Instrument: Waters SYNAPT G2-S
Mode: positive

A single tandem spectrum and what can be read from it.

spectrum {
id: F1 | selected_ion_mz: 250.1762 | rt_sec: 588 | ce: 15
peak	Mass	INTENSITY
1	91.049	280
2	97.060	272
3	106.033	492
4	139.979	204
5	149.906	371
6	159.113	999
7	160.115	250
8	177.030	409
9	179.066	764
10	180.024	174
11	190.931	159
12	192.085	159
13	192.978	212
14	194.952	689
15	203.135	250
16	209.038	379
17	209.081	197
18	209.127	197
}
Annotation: Mass differences fit C3H9NO2 to 159.113.
